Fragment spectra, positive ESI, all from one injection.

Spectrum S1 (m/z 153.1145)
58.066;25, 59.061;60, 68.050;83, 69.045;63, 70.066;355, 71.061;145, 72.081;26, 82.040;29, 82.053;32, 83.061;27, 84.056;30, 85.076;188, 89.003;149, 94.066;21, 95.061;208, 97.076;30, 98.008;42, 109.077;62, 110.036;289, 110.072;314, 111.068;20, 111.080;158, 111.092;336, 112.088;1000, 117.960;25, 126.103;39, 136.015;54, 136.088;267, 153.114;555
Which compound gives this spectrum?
The ion is C7H13N4+. This scan alone may not settle the call. Elutes at 1.0 min.
Peaks:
m/z 59.061 C2H7N2+ loss of C5H6N2
m/z 68.050 C4H6N+ loss of C3H7N3
m/z 69.045 C3H5N2+ loss of C4H8N2
m/z 70.066 C4H8N+ loss of C3H5N3
m/z 71.061 C3H7N2+ loss of C4H6N2
m/z 85.076 C4H9N2+ loss of C3H4N2
m/z 95.061 C5H7N2+ loss of C2H6N2
m/z 109.077 C6H9N2+ loss of CH4N2
m/z 110.072 C5H8N3+ loss of C2H5N
m/z 111.092 C6H11N2+ loss of CH2N2
m/z 112.088 C5H10N3+ loss of C2H3N
m/z 136.088 C7H10N3+ loss of NH3
m/z 153.114 precursor

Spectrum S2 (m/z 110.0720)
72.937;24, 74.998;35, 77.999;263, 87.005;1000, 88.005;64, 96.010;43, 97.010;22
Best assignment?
The ion is C5H8N3+. This scan alone may not settle the call. Much of the strong signal is not assigned to this ion. Elutes at 1.0 min.

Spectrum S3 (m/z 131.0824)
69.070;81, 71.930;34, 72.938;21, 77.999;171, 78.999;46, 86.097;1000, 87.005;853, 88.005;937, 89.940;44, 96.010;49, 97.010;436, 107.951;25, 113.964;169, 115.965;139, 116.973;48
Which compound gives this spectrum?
Tentative composition C5H11N2O2+. This scan alone may not settle the call. Much of the strong signal is not assigned to this ion. Elutes at 1.0 min.

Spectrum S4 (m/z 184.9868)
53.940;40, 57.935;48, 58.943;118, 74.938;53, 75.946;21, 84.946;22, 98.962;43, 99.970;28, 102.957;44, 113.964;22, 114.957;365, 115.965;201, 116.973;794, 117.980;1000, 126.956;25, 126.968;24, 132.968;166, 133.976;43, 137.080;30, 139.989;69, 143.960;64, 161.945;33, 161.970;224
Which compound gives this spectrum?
Reads as inorganic or metal-containing ion. Elutes at 1.0 min.

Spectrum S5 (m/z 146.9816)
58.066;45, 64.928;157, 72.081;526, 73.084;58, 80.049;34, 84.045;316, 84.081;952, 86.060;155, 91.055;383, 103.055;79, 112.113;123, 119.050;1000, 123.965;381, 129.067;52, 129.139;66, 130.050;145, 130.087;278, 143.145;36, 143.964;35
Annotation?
Reads as inorganic or metal-containing ion. This scan alone may not settle the call. Elutes at 1.1 min.

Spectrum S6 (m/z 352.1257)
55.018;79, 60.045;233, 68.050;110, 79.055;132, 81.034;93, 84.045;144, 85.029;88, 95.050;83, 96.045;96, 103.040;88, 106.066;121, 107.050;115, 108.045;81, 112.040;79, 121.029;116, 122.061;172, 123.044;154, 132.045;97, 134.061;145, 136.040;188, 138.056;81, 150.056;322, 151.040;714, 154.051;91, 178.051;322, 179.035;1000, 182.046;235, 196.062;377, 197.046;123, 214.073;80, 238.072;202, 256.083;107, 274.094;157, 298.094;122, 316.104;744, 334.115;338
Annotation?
Tentatively N-Acetyl-9-O-acetylneuraminic acid, CC(=O)NC1C(O)CC(O)(C(=O)O)OC1C(O)C(O)COC(C)=O or a related isomer (C13H21NO10, [M+H]+). Class: Organooxygen compounds. Elutes at 1.1 min.
Possible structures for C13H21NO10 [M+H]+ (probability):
N-Acetyl-9-O-acetylneuraminic acid, CC(=O)NC1C(O)CC(O)(C(=O)O)OC1C(O)C(O)COC(C)=O: 0.38
7-O-Acetyl-N-acetylneuraminic acid, CC(=O)NC1C(O)CC(O)(C(=O)O)OC1C(OC(C)=O)C(O)CO: 0.07
CC(=O)OCC(O)C(O)C1OC(O)(C(=O)O)CC(O)(C(C)=O)C1N: 0.04
CC(=O)NC1C(OC(C)=O)CC(O)(C(=O)O)OC1C(O)C(O)CO: 0.04
something else: 0.47
Peaks:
m/z 55.018 C3H3O+
m/z 60.045 C2H6NO+
m/z 68.050 C4H6N+
m/z 79.055 C6H7+
m/z 81.034 C5H5O+
m/z 84.045 C4H6NO+
m/z 85.029 C4H5O2+
m/z 95.050 C6H7O+
m/z 96.045 C5H6NO+
m/z 103.040 C4H7O3+
m/z 106.066 C7H8N+
m/z 107.050 C7H7O+
m/z 108.045 C6H6NO+
m/z 112.040 C5H6NO2+
m/z 121.029 C7H5O2+
m/z 122.061 C7H8NO+
m/z 123.044 C7H7O2+
m/z 132.045 C8H6NO+
m/z 134.061 C8H8NO+
m/z 136.040 C7H6NO2+
m/z 138.056 C7H8NO2+
m/z 150.056 C8H8NO2+
m/z 151.040 C8H7O3+
m/z 154.051 C7H8NO3+
m/z 178.051 C9H8NO3+
m/z 179.035 C9H7O4+
m/z 182.046 C8H8NO4+
m/z 214.073 C9H12NO5+
m/z 238.072 C11H12NO5+
m/z 256.083 C11H14NO6+ loss of C2H8O4
m/z 274.094 C11H16NO7+ loss of C2H6O3
m/z 298.094 C13H16NO7+ loss of 3 H2O
m/z 316.104 C13H18NO8+ loss of 2 H2O
m/z 334.115 C13H20NO9+ loss of H2O

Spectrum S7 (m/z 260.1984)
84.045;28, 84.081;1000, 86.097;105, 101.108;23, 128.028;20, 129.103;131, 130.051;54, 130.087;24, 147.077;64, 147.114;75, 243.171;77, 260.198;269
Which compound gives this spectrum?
Tentatively H-Lys-Leu-OH, CC(C)CC(NC(=O)C(N)CCCCN)C(=O)O or a related isomer (C12H25N3O3, [M+H]+). Elutes at 1.1 min.
Possible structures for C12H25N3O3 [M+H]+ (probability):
H-Lys-Leu-OH, CC(C)CC(NC(=O)C(N)CCCCN)C(=O)O: 0.57
Lysyl-Isoleucine, CCC(C)C(NC(=O)C(N)CCCCN)C(=O)O: 0.04
something else: 0.39
Peaks:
m/z 84.081 C5H10N+
m/z 86.097 C5H12N+
m/z 129.103 C6H13N2O+
m/z 130.051 C5H8NO3+
m/z 147.077 C5H11N2O3+
m/z 147.114 C6H15N2O2+
m/z 243.171 C12H23N2O3+ loss of NH3
m/z 260.198 precursor

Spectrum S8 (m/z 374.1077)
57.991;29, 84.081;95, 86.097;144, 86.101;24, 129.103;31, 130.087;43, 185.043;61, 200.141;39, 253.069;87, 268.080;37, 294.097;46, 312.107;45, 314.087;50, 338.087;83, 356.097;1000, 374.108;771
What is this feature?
Likely formula C13H21NO10 ([M+Na]+, ion C13H21NNaO10+). Elutes at 1.1 min.
Possible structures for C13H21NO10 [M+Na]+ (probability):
N-Acetyl-9-O-acetylneuraminic acid, CC(=O)NC1C(O)CC(O)(C(=O)O)OC1C(O)C(O)COC(C)=O: 0.27
CC(=O)NC1C(C(O)C(O)CO)OC(O)(C(=O)O)CC1(O)C(C)=O: 0.12
CC(=O)NC1C(O)CC(O)(C(=O)O)OC1C(O)C(O)C(O)C(C)=O: 0.09
CC(=O)NC1C(O)CC(O)(C(=O)O)OC1C(O)C(CO)OC(C)=O: 0.07
CC(=O)N(C(C)=O)C1C(O)CC(O)(C(=O)O)OC1C(O)C(O)CO: 0.06
something else: 0.39
Peaks:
m/z 84.081 C5H10N+
m/z 86.097 C5H12N+
m/z 130.087 C6H12NO2+
m/z 294.097 C12H17NNaO6+ loss of CH4O4
m/z 312.107 C12H19NNaO7+ loss of CH2O3
m/z 356.097 C13H19NNaO9+ loss of H2O
m/z 374.108 precursor

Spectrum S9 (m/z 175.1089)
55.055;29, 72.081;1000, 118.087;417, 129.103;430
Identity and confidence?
Likely Gly-Val, CC(C)C(NC(=O)CN)C(=O)O or a close isomer (C7H14N2O3, [M+H]+). Elutes at 1.1 min.
Possible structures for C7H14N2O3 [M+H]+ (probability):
Gly-Val, CC(C)C(NC(=O)CN)C(=O)O: 0.81
something else: 0.19
Peaks:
m/z 72.081 C4H10N+
m/z 118.087 C5H12NO2+ loss of C2H3NO
m/z 129.103 C6H13N2O+ loss of CH2O2

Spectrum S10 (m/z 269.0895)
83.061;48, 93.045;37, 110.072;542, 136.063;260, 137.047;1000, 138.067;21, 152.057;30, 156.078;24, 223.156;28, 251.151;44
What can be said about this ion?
[M+H]+ of C10H12N4O5, probably Inosine, O=c1nc[nH]c2c1ncn2C1OC(CO)C(O)C1O. Elutes at 1.1 min.
Possible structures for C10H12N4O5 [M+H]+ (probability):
Inosine, O=c1nc[nH]c2c1ncn2C1OC(CO)C(O)C1O: 0.85
Allopurinol riboside, OCC1OC(n2ncc3c(O)ncnc32)C(O)C1O: 0.07
something else: 0.08
Peaks:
m/z 83.061 C4H7N2+
m/z 110.072 C5H8N3+
m/z 137.047 C5H5N4O+ (*n1cnc2c(=O)nc[nH]c21)

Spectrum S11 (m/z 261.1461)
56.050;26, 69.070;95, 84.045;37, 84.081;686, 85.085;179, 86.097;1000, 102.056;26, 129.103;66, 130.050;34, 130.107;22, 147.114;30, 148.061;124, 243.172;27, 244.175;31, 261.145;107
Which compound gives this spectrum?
Likely Leu-Glu, CC(C)CC(N)C(=O)NC(CCC(=O)O)C(=O)O or a close isomer (C11H20N2O5, [M+H]+). Class: Carboxylic acids and derivatives. Elutes at 1.1 min.
Possible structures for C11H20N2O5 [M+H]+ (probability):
Isoleucylglutamate, CCC(C)C(N)C(=O)NC(CCC(=O)O)C(=O)O: 0.16
Leu-Glu, CC(C)CC(N)C(=O)NC(CCC(=O)O)C(=O)O: 0.08
something else: 0.76
Peaks:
m/z 69.070 C5H9+
m/z 84.081 C5H10N+
m/z 86.097 C5H12N+
m/z 129.103 C6H13N2O+
m/z 148.061 C5H10NO4+
m/z 261.145 precursor

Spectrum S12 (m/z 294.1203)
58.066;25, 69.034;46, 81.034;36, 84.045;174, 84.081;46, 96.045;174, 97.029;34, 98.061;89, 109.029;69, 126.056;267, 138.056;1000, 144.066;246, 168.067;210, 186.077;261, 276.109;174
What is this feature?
[M+H]+ of C11H19NO8; best candidate, uncertain: N-Acetylmuramic Acid, CC(=O)NC1C(O)OC(CO)C(O)C1OC(C)C(=O)O. Elutes at 1.2 min.
Possible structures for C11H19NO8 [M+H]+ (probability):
N-Acetylmuramic Acid, CC(=O)NC1C(O)OC(CO)C(O)C1OC(C)C(=O)O: 0.86
something else: 0.14
Peaks:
m/z 69.034 C4H5O+
m/z 84.045 C4H6NO+
m/z 84.081 C5H10N+
m/z 96.045 C5H6NO+
m/z 98.061 C5H8NO+
m/z 109.029 C6H5O2+
m/z 126.056 C6H8NO2+
m/z 138.056 C7H8NO2+
m/z 144.066 C6H10NO3+
m/z 168.067 C8H10NO3+
m/z 186.077 C8H12NO4+
m/z 276.109 C11H18NO7+ loss of H2O

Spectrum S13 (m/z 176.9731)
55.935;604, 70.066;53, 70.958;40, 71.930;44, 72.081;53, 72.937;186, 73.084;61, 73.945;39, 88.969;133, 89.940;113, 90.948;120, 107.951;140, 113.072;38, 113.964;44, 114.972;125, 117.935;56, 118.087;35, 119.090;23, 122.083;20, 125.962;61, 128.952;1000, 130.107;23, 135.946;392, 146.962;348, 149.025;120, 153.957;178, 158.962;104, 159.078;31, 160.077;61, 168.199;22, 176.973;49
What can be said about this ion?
Reads as inorganic or metal-containing ion. Elutes at 1.2 min.

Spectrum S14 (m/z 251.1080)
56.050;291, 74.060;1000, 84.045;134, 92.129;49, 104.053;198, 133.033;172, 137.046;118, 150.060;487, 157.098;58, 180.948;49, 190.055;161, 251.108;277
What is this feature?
Likely Thr-Met, CSCCC(NC(=O)C(N)C(C)O)C(=O)O or a close isomer (C9H18N2O4S, [M+H]+). Elutes at 1.2 min.
Possible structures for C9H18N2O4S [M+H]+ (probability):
Thr-Met, CSCCC(NC(=O)C(N)C(C)O)C(=O)O: 0.82
something else: 0.18
Peaks:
m/z 56.050 C3H6N+
m/z 74.060 C3H8NO+
m/z 84.045 C4H6NO+
m/z 104.053 C4H10NS+
m/z 133.033 C5H9O2S+
m/z 150.060 C5H12NO2S+
m/z 157.098 C7H13N2O2+ loss of C2H6O2S
m/z 190.055 C7H12NO3S+ loss of C2H7NO
m/z 251.108 precursor

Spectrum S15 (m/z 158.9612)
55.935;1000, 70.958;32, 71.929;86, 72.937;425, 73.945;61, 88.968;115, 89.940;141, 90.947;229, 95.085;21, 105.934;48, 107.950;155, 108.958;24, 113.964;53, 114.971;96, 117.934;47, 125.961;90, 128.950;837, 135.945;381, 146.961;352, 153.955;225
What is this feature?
Reads as inorganic or metal-containing ion. Elutes at 1.3 min.

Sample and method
Organism: Mus musculus
Acquired on: Q Exactive
Project: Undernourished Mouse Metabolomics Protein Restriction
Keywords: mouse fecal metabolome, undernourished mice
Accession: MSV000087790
